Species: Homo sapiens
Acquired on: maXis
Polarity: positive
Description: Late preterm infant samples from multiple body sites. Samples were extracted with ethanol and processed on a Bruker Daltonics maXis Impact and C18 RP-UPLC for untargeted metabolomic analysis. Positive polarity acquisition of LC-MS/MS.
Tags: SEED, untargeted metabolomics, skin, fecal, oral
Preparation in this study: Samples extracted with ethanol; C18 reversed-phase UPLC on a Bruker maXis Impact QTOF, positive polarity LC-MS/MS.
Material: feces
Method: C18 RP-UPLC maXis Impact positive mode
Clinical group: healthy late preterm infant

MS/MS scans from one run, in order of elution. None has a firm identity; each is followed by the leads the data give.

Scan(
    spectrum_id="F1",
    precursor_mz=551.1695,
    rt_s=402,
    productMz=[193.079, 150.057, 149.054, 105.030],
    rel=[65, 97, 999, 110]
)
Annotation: Candidate ion formulas, none certain: C25H31N2O10S+ (100% of fragment height). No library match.

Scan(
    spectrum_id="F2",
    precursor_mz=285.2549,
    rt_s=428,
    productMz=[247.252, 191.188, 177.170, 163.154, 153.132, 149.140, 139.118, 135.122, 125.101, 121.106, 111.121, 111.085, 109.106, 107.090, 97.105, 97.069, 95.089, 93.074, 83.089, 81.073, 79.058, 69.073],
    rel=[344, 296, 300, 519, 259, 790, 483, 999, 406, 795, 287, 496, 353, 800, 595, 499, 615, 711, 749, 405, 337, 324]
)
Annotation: No formula scored well. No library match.

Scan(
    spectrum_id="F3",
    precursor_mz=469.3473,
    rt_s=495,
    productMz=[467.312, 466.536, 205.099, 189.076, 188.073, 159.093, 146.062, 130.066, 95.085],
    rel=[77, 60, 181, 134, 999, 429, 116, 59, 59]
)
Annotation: Tentative composition C29H45N2O3+. This scan alone may not settle the call. Much of the strong signal is not assigned to this ion.

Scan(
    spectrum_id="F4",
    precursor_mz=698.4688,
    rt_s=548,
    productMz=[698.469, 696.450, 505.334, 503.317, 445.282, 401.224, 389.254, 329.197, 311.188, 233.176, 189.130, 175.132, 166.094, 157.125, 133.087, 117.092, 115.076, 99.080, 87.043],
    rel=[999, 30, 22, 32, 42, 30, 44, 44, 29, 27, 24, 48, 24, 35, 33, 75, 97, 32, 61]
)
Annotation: Ion C38H69NO8P+, likely [M+H]+ of C38H68NO8P; structure open. This scan alone may not settle the call. (p = 0.72).
Peaks:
- m/z 698.469 C38H69NO8P+ precursor
- m/z 503.317 C26H48O7P+
- m/z 233.176 C12H25O4+
- m/z 175.132 C9H19O3+
- m/z 117.092 C6H13O2+
- m/z 115.076 C6H11O2+
- m/z 99.080 C6H11O+
- m/z 87.043 C4H7O2+

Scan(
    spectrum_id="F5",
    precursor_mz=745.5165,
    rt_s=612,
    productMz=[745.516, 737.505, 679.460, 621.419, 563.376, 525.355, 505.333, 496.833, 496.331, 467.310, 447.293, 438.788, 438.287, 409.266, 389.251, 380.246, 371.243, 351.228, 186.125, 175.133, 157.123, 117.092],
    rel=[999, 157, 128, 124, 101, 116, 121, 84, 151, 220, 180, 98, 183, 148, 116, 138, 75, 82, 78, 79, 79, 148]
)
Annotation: No formula scored well. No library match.
